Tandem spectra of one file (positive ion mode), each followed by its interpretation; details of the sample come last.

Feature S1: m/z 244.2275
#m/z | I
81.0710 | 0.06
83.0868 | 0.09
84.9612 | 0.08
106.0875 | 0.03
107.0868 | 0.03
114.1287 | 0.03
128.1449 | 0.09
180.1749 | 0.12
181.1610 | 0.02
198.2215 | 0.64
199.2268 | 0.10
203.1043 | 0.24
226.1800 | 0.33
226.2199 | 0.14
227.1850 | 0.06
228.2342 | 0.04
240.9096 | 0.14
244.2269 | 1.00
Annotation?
Ion C14H30NO2+, likely [M+H]+ of C14H29NO2; structure open. tR 3.8 min.

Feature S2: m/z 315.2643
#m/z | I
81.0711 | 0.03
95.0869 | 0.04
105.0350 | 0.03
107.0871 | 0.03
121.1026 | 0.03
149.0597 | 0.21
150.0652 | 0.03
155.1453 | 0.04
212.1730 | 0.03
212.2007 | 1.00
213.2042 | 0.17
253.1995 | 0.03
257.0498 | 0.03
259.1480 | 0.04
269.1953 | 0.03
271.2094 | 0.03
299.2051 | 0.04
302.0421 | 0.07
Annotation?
Candidate ion formulas, none certain: C17H35N2O3+, score 0.17. tR 3.6 min.

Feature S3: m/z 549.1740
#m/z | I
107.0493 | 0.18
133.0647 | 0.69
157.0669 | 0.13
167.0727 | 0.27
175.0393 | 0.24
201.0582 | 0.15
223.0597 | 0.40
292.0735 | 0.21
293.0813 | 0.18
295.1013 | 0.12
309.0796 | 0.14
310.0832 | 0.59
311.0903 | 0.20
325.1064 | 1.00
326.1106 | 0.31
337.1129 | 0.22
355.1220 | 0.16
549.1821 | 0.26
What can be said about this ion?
Ion C30H29O10+, likely [M+H]+ of C30H28O10; structure open. tR 3.8 min.
Peaks:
- 107.0493 = C7H7O+
- 133.0647 = C9H9O+
- 175.0393 = C10H7O3+
- 223.0597 = C11H11O5+
- 292.0735 = C18H12O4+•
- 293.0813 = C18H13O4+
- 295.1013 = C11H19O9+
- 310.0832 = C18H14O5+•
- 311.0903 = C18H15O5+
- 325.1064 = C19H17O5+
- 549.1821 = C30H29O10+ precursor

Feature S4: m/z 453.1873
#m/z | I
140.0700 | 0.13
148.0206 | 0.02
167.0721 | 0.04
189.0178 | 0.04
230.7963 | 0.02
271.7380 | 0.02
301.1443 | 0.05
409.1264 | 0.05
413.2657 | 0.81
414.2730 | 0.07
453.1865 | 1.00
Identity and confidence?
Ion formula probably C21H34KO8+. Another ion of the same compound would help confirm this. tR 3.9 min.

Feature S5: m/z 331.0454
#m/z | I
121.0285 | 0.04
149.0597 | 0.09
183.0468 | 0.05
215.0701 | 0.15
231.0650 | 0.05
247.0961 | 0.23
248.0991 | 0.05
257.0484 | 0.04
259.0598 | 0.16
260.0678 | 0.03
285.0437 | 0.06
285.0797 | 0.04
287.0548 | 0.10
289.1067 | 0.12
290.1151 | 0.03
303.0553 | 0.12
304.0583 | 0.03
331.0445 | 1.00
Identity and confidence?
Ion C16H11O8+, likely [M+H]+ of C16H10O8; structure open. tR 3.4 min.

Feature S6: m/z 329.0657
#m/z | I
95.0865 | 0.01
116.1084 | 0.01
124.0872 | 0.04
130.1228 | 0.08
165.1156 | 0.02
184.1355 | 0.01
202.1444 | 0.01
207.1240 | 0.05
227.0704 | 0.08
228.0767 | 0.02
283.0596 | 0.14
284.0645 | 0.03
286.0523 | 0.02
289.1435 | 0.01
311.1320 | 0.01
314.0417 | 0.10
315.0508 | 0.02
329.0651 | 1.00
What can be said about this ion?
Ion formula probably C17H13O7+. tR 3.3 min.
Peaks:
- 227.0704 = C14H11O3+
- 283.0596 = C16H11O5+
- 314.0417 = C16H10O7+•
- 315.0508 = C16H11O7+
- 329.0651 = C17H13O7+ precursor

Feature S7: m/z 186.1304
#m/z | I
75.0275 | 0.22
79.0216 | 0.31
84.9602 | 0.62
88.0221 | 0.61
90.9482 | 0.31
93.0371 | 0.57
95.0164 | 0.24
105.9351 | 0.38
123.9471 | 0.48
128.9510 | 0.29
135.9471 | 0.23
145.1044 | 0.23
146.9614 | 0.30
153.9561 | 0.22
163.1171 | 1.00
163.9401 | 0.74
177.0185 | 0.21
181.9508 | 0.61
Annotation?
Ion formula probably C10H20NS+. Some main peaks are unassigned, so the spectrum may be mixed. tR 3.1 min.

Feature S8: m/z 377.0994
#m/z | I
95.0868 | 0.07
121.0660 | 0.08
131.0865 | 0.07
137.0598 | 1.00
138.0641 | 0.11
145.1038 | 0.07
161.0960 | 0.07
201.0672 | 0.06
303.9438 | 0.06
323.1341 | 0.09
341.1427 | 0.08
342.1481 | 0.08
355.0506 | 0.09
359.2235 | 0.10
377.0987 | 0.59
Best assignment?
Ion formula probably C20H18NaO6+. tR 3.6 min.
Peaks:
- 95.0868 = C7H11+
- 121.0660 = C8H9O+
- 131.0865 = C10H11+
- 137.0598 = C8H9O2+
- 161.0960 = C11H13O+
- 377.0987 = C20H18NaO6+ precursor

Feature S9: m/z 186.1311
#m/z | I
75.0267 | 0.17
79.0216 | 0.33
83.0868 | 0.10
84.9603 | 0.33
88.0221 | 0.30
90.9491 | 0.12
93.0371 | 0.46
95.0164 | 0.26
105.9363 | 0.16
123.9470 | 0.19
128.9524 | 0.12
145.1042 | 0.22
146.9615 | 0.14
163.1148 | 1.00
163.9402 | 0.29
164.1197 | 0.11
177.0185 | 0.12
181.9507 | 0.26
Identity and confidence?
Ion formula probably C10H20NS+. Some main peaks are unassigned, so the spectrum may be mixed. tR 3.6 min.

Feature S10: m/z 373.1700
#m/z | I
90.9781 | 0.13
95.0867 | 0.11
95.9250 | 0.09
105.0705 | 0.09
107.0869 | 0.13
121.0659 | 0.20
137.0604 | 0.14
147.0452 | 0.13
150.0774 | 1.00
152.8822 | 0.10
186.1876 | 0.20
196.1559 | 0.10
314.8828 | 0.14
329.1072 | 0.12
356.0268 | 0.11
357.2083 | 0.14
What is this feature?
Low-mass fragments fit 121.0659 C8H9O+, 105.0705 C8H9+, 95.0867 C7H11+. tR 3.7 min.

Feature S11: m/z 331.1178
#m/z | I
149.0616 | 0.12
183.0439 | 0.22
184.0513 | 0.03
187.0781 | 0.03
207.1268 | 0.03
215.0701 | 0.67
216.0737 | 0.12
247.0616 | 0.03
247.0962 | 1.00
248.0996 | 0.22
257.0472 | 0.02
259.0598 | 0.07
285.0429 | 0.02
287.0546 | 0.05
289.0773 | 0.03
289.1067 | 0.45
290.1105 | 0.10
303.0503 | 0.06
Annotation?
Tentatively Diapocynin, COc1cc(C(C)=O)cc(-c2cc(C(C)=O)cc(OC)c2O)c1O (C18H18O6, [M+H]+). tR 3.4 min.
Peaks:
- 183.0439 = C12H7O2+
- 215.0701 = C13H11O3+
- 247.0962 = C14H15O4+
- 259.0598 = C14H11O5+
- 287.0546 = C15H11O6+
- 289.1067 = C16H17O5+
Ranked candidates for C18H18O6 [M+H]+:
- Diapocynin, COc1cc(C(C)=O)cc(-c2cc(C(C)=O)cc(OC)c2O)c1O (0.52)
- [4-(4-acetyloxy-3-methoxyphenyl)-2-methoxyphenyl] acetate, COc1cc(-c2ccc(OC(C)=O)c(OC)c2)ccc1OC(C)=O (0.17)
- something else (0.31)

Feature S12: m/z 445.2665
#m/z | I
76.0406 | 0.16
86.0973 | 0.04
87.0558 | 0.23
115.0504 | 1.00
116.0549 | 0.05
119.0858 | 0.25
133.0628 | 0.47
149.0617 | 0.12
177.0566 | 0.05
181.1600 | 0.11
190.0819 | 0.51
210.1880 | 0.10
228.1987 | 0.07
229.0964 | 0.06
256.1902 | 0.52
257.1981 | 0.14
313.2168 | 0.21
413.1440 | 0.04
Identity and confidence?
Low-mass fragments fit 119.0858 C9H11+, 115.0504 C4H7N2O2+, 87.0558 C3H7N2O+. tR 3.9 min.

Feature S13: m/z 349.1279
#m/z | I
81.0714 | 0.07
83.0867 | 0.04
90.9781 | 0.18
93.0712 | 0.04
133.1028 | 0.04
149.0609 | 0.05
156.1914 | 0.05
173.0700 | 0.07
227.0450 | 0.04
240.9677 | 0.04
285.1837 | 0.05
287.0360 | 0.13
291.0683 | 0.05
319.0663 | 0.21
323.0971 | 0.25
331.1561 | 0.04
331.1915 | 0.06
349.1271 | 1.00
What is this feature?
Low-mass fragments fit 83.0867 C6H11+. tR 3.1 min.

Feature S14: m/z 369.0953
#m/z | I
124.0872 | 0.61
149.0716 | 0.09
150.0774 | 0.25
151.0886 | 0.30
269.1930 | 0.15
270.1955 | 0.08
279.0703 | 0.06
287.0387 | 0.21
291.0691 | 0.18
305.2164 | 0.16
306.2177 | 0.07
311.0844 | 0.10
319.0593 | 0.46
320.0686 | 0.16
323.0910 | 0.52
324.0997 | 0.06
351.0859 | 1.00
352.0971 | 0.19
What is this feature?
Neutral losses: H2O to 351.0859, CH2O2 to 323.0910. tR 3.1 min.

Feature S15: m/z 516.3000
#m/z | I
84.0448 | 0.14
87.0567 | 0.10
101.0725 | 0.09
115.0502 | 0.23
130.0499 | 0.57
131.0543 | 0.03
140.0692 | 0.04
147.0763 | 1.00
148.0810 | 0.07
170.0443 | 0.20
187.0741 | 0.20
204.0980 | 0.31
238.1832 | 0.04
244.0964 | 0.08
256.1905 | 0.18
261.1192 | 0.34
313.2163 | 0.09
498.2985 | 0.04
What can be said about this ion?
Low-mass fragments fit 147.0763 C5H11N2O3+, 130.0499 C5H8NO3+, 115.0502 C4H7N2O2+, 84.0448 C4H6NO+. tR 3.8 min.

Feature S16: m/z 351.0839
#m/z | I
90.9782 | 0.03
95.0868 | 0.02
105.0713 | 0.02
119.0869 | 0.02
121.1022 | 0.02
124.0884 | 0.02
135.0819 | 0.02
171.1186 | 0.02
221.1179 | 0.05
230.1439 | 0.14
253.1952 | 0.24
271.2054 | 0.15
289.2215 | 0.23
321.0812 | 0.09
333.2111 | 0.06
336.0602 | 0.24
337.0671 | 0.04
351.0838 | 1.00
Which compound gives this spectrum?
Ion formula probably C18H16NaO6+. tR 3.7 min.

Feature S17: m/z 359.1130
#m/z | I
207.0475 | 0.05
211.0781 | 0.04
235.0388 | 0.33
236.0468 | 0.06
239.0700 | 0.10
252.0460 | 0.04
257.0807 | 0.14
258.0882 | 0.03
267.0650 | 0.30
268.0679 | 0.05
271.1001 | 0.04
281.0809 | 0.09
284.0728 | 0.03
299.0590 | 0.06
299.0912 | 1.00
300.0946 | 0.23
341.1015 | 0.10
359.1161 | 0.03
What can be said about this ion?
Ion C19H19O7+, likely [M+H]+ of C19H18O7; structure open. tR 3.2 min.
Peaks:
- 239.0700 = C15H11O3+
- 257.0807 = C15H13O4+
- 267.0650 = C16H11O4+
- 281.0809 = C17H13O4+
- 299.0912 = C17H15O5+
- 341.1015 = C19H17O6+
- 359.1161 = C19H19O7+ precursor

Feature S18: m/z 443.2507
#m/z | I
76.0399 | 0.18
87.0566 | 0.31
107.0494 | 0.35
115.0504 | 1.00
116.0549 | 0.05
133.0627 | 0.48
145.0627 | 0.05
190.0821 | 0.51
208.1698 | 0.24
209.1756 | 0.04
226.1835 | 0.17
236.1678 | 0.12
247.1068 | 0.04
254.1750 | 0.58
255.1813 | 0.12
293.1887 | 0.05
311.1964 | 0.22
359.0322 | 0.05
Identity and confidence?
Low-mass fragments fit 115.0504 C4H7N2O2+, 76.0399 C2H6NO2+. tR 3.7 min.

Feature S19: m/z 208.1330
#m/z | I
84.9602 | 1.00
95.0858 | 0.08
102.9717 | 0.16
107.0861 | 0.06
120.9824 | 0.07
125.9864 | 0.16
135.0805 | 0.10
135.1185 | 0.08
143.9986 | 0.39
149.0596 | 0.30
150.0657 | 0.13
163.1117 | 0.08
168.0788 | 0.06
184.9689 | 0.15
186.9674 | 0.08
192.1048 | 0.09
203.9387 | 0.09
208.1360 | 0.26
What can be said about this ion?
Ion formula probably C12H18NO2+. Some main peaks are unassigned, so the spectrum may be mixed. tR 3.4 min.

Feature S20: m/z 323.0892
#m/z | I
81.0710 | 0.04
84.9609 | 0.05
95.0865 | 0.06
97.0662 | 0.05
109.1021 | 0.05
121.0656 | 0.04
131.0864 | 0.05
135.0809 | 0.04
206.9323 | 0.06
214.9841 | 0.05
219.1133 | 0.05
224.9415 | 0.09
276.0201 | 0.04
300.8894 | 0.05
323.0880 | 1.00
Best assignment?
Ion formula probably C17H16NaO5+. This scan alone may not settle the call. tR 3.6 min.

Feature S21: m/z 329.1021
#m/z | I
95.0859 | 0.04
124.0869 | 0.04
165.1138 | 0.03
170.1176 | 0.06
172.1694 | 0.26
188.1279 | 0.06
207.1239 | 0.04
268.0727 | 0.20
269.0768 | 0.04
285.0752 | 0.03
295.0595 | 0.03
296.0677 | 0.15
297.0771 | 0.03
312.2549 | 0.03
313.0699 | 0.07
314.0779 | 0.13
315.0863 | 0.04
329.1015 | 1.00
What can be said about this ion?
Ion C18H17O6+, likely [M+H]+ of C18H16O6; structure open. tR 3.7 min.
Peaks:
- 95.0859 = C7H11+
- 268.0727 = C16H12O4+•
- 285.0752 = C16H13O5+
- 295.0595 = C17H11O5+
- 296.0677 = C17H12O5+•
- 297.0771 = C17H13O5+
- 313.0699 = C17H13O6+
- 314.0779 = C17H14O6+•
- 315.0863 = C17H15O6+
- 329.1015 = C18H17O6+ precursor
Ranked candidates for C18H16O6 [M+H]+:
- 7-Hydroxy-2',4',5'-trimethoxyisoflavone, COc1cc(OC)c(-c2coc3cc(O)ccc3c2=O)cc1OC (0.08)
- 2-(3-hydroxy-4-methoxyphenyl)-7,8-dimethoxychromen-4-one, COc1ccc(-c2cc(=O)c3ccc(OC)c(OC)c3o2)cc1O (0.07)
- 7-Hydroxy-2-(3,4,5-trimethoxyphenyl)-4H-chromen-4-one, COc1cc(-c2cc(=O)c3ccc(O)cc3o2)cc(OC)c1OC (0.04)
- COc1c(-c2ccc(O)c(C)c2)oc2cc(CO)cc(O)c2c1=O (0.04)
- something else (0.77)

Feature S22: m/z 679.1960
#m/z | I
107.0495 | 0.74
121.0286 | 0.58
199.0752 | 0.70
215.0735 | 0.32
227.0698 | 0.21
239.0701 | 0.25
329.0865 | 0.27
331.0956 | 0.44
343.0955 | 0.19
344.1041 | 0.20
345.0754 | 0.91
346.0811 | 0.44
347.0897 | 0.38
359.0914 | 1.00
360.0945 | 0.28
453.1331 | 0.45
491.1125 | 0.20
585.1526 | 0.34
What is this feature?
Ion C42H31O9+, likely [M+H]+ of C42H30O9; structure open. tR 3.8 min.
Peaks:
- 107.0495 = C7H7O+
- 121.0286 = C7H5O2+
- 199.0752 = C13H11O2+
- 227.0698 = C14H11O3+
- 239.0701 = C15H11O3+
- 329.0865 = C14H17O9+
- 331.0956 = C21H15O4+
- 343.0955 = C22H15O4+
- 344.1041 = C22H16O4+•
- 345.0754 = C21H13O5+
- 359.0914 = C22H15O5+
- 453.1331 = C28H21O6+
- 491.1125 = C30H19O7+
- 585.1526 = C36H25O8+
Ranked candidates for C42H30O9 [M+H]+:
- alpha-Viniferin, Oc1ccc(C2Oc3cc(O)cc4c3C2c2cc(O)cc3c2C(c2cc(O)cc5c2C4C(c2ccc(O)cc2)O5)C(c2ccc(O)cc2)O3)cc1 (0.06)
- Oc1ccc(-c2oc3cc(O)c4c5c3c2-c2cc(O)cc(O)c2C(c2ccc(O)cc2)C5C(c2cc(O)cc(O)c2)C4c2ccc(O)cc2)cc1 (in silico) (0.04)
- something else (0.90)

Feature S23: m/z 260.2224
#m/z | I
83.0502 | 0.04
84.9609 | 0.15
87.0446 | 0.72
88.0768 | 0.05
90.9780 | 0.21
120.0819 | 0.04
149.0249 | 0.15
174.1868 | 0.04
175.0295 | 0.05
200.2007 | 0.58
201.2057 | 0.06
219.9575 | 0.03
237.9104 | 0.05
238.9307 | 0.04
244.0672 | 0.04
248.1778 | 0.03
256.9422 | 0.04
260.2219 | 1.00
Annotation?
Neutral losses: C2H4O2 to 200.2007. Low-mass fragments fit 88.0768 C4H10NO+, 87.0446 C4H7O2+. Candidate ion formulas, none certain: C14H30NO3+, score 0.45. tR 3.2 min.

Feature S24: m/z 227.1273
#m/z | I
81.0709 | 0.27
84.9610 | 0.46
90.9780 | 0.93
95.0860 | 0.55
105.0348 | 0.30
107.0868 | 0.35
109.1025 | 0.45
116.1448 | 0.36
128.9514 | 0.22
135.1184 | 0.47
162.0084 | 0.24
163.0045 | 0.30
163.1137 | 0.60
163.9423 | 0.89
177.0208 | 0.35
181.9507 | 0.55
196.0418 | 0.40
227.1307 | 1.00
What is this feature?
Neutral losses: C5H8O4 to 95.0860. Low-mass fragments fit 95.0860 C7H11+, 81.0709 C6H9+. tR 3.4 min.

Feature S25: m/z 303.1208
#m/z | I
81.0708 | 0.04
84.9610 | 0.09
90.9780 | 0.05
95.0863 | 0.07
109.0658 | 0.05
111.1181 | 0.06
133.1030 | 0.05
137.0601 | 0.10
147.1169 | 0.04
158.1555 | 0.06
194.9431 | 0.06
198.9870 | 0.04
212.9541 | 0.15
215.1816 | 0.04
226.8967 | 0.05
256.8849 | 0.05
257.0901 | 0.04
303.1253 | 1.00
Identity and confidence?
Low-mass fragments fit 147.1169 C11H15+, 109.0658 C7H9O+, 95.0863 C7H11+, 81.0708 C6H9+. tR 3.2 min.

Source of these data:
Source given for the study: Homo sapiens
Instrument: Q Exactive
Preparation in this study: Soil swab extracts analysed by LC-MS/MS on a Q Exactive; injection blanks and an extraction blank included.
Material: soil beneath corpse left hip
Time: 10 days since placement
Treatment: corpse decomposition
Setting: pine forest
Health: post rupture
Dataset: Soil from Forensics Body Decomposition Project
